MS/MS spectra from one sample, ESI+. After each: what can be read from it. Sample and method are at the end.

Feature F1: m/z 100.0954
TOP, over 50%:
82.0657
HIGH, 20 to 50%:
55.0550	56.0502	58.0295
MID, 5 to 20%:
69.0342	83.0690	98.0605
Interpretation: Ion formula C5H11N2+; adduct and structure open. What was isolated is the M+1 isotope of that ion. The spectrum may be mixed. Retention time: 15.9 min. Energy setting: 35.

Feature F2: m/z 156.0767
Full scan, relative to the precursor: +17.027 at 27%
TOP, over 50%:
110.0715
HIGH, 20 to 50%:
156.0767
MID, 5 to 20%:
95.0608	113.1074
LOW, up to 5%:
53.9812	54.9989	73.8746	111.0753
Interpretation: Precursor loses CH2O2 to 110.0715. Fragment formulas: 110.0715 C5H8N3+, 95.0608 C5H7N2+. [M+H]+ of C6H9N3O2; a weak lead is histidine, NC(Cc1c[nH]cn1)C(=O)O or something close to it. Class: Carboxylic acids and derivatives. Retention time: 16.1 min. Energy setting: 35.
Ranked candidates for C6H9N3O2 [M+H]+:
46% histidine, NC(Cc1c[nH]cn1)C(=O)O
54% something else

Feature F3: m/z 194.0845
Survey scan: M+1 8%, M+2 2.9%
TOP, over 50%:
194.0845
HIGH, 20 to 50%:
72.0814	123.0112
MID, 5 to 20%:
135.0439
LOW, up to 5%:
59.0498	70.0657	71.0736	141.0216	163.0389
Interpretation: [M+H-H2O]+ of C7H17NO4S; a weak lead is 3-[2-hydroxypropyl(methyl)amino]propane-1-sulfonic acid, CC(O)CN(C)CCCS(=O)(=O)O or something close to it. Retention time: 16.1 min. Energy setting: 35.
Ranked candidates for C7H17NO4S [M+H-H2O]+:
27% 3-[2-hydroxypropyl(methyl)amino]propane-1-sulfonic acid, CC(O)CN(C)CCCS(=O)(=O)O
3% C[N+](C)(CCO)CCCS(=O)(=O)[O-]
70% something else

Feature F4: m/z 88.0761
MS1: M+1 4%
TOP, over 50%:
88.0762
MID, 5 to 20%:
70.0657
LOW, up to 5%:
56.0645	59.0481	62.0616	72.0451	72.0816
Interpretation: Precursor loses H2O to 70.0657. C4H10NO+; most likely C4H9NO as [M+H]+. No structure assigned. Retention time: 16.0 min. Energy setting: 35.

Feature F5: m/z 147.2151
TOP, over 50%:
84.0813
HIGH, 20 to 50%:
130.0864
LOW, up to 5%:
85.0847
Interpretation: Unknown. The spectrum may be mixed. Retention time: 15.8 min. Energy setting: 35.

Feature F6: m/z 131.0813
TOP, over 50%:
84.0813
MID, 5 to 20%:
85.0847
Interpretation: C5H11N2O2+; most likely C5H10N2O2 as [M+H]+. No structure assigned. The spectrum may be mixed. Retention time: 15.9 min. Energy setting: 35.

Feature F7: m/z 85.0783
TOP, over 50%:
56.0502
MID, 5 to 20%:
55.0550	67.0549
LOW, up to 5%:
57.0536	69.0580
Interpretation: By mass alone: 56.0502 C3H6N+, 55.0550 C4H7+. The spectrum may be mixed. Retention time: 16.0 min. Energy setting: 35.

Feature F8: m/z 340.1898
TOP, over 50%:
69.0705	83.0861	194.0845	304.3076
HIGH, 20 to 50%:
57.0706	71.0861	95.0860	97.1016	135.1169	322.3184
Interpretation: By mass alone: 97.1016 C7H13+, 95.0860 C7H11+, 83.0861 C6H11+, 69.0705 C5H9+, 57.0706 C4H9+. Candidate ion formulas, none certain: C13H30N3O5S+ (73% of fragment height). Retention time: 15.9 min. Energy setting: 35.

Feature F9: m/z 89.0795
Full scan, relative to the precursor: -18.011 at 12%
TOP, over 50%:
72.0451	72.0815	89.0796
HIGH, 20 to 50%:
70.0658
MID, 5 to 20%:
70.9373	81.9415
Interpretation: No confident match or formula. Retention time: 16.1 min. Energy setting: 35.

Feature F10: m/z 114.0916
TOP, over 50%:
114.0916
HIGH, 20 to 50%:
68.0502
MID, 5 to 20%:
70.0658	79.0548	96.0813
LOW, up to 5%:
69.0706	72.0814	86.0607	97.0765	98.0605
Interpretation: Precursor loses H2O to 96.0813, H2O + NH3 to 79.0548, C2H6O to 68.0502. Ion formula C6H12NO+; adduct and structure open. Retention time: 15.8 min. Energy setting: 35.
Ranked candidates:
28% Aminocaproic acid, NCCCCCC(=O)O as [M+H-H2O]+
17% Caprolactam, OC1=NCCCCC1 as [M+H]+
3% Leucine, CC(C)CC(N)C(=O)O as [M+H-H2O]+
52% something else

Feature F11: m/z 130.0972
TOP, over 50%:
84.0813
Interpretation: C5H12N3O+; most likely C5H11N3O as [M+H]+. No structure assigned. The spectrum may be mixed. Retention time: 16.1 min. Energy setting: 35.

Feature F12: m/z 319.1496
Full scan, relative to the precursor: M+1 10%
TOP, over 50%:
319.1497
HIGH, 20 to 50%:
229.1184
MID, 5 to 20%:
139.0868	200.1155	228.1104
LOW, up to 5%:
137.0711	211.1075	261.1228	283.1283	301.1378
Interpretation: Precursor loses C6H12O6 to 139.0868. Fragments: 229.1184 C10H17N2O4+, 211.1075 C10H15N2O3+, 139.0868 C7H11N2O+, 137.0711 C7H9N2O+. Tentative composition C13H23N2O7+. Retention time: 16.1 min. Energy setting: 35.
Ranked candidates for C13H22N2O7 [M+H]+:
7% COC1=C(NCC(O)O)CC(O)(CO)CC1=NC(C)C(=O)O (in silico)
4% COC1=C(NC(O)C(C)O)CC(O)(CO)CC1=NCC(=O)O
89% something else

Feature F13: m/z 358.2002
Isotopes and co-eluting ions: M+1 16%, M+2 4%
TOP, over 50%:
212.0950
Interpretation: No annotation. Retention time: 15.8 min. Energy setting: 35.

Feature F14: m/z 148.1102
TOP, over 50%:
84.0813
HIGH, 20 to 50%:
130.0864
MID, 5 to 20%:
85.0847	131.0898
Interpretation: By mass alone: 84.0813 C5H10N+. Commonly read as 84.0813 (lysine or pipecolate immonium), though other structures fit. The spectrum may be mixed. Retention time: 15.8 min. Energy setting: 35.

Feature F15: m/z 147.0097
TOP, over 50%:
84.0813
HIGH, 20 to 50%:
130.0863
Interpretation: Not annotated. The spectrum may be mixed. Retention time: 15.9 min. Energy setting: 35.

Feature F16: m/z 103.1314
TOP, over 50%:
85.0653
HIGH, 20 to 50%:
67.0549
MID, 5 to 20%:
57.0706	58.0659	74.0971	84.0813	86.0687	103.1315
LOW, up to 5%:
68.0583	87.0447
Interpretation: Tentative composition C6H16N+. What was isolated is the M+1 isotope of that ion. The spectrum may be mixed. Retention time: 15.8 min. Energy setting: 35.

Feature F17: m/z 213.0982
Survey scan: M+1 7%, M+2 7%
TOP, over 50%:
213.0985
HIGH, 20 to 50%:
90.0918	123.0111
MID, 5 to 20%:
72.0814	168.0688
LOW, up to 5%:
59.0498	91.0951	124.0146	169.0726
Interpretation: Ion formula C7H18NO4S+; adduct and structure open. What was isolated is the M+1 isotope of that ion. Retention time: 15.9 min. Energy setting: 35.

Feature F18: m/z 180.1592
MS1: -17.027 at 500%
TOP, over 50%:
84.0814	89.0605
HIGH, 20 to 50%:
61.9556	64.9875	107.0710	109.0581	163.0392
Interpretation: Assigned ions: 107.0710 C4H11O3+, 89.0605 C4H9O2+, 84.0814 C5H10N+. Tentative composition C8H22NO3+. Retention time: 15.8 min. Energy setting: 35.

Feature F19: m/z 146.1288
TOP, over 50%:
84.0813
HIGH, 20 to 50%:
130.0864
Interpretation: Tentative composition C6H16N3O+. The spectrum may be mixed. Retention time: 15.7 min. Energy setting: 35.
Ranked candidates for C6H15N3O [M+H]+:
27% Lysinamide, NCCCCC(N)C(N)=O
5% 5-amino-2-(methylamino)pentanamide, CNC(CCCN)C(N)=O
68% something else

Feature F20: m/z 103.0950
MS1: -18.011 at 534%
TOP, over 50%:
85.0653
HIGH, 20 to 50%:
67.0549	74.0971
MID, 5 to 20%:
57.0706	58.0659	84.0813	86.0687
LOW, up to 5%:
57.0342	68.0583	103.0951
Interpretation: Ion formula C5H12NO+; adduct and structure open. What was isolated is the M+1 isotope of that ion. Retention time: 16.1 min. Energy setting: 35.

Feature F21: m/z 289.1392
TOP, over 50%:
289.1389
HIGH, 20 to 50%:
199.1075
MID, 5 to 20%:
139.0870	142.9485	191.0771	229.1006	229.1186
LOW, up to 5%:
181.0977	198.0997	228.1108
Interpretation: Precursor loses C2H4O2 to 229.1186. By mass alone: 139.0870 C7H11N2O+. Retention time: 15.7 min. Energy setting: 35.

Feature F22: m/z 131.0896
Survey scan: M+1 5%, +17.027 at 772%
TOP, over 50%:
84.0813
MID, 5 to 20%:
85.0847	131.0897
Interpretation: C6H12NO2+; most likely C6H11NO2 as [M+H]+. No structure assigned. What was isolated is the M+1 isotope of that ion. Retention time: 15.9 min. Energy setting: 35.

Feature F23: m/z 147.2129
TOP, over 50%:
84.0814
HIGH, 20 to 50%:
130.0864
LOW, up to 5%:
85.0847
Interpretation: Unknown. The spectrum may be mixed. Retention time: 16.0 min. Energy setting: 35.

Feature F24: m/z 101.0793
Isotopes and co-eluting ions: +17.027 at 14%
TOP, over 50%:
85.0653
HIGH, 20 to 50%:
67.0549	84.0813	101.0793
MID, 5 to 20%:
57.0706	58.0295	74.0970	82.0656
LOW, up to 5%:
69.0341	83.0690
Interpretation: No confident match or formula. Retention time: 16.0 min. Energy setting: 35.

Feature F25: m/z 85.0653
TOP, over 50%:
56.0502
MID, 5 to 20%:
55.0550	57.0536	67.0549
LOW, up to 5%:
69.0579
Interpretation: By mass alone: 67.0549 C5H7+, 56.0502 C3H6N+. The spectrum may be mixed. Retention time: 15.9 min. Energy setting: 35.

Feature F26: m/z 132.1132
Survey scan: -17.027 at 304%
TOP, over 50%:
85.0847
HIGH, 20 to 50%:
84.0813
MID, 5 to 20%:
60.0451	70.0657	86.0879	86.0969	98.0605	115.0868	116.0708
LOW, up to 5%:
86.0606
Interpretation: Main product ions: 115.0868 C5H11N2O+, 70.0657 C4H8N+. Ion formula C5H14N3O+; adduct and structure open. Much of the strong signal is not assigned to this ion. Retention time: 16.0 min. Energy setting: 35.

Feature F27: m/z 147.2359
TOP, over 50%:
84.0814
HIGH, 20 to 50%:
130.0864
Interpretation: No annotation. The spectrum may be mixed. Retention time: 15.7 min. Energy setting: 35.

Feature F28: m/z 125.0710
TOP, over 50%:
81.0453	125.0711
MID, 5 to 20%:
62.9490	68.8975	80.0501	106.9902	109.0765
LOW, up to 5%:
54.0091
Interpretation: Precursor loses CH3NO to 80.0501. C6H9N2O+; most likely C6H8N2O as [M+H]+. No structure assigned. Retention time: 16.1 min. Energy setting: 35.

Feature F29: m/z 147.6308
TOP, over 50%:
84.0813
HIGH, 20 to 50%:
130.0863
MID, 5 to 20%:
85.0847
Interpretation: Unknown. The spectrum may be mixed. Retention time: 15.8 min. Energy setting: 35.

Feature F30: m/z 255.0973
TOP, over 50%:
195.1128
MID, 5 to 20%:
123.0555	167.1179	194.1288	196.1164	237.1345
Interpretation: [M]+ of C11H15N2O5, probably Nicotinamide riboside, NC(=O)c1ccc[n+](C2OC(CO)C(O)C2O)c1. Class: Organooxygen compounds. This scan alone may not settle the call. The spectrum may be mixed. Retention time: 15.8 min. Energy setting: 35.
Ranked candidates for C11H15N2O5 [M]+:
75% Nicotinamide riboside, NC(=O)c1ccc[n+](C2OC(CO)C(O)C2O)c1
25% something else

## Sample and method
Sample origin: Bacteroides fragilis
Mass spectrometer: Thermo Q-Exactive HF
Treatment: 13C-labelled inulin tracer
Method: HILIC-HRMS
Strain: ATCC 25285
Material: microbial cells
Time: 24 h
Title: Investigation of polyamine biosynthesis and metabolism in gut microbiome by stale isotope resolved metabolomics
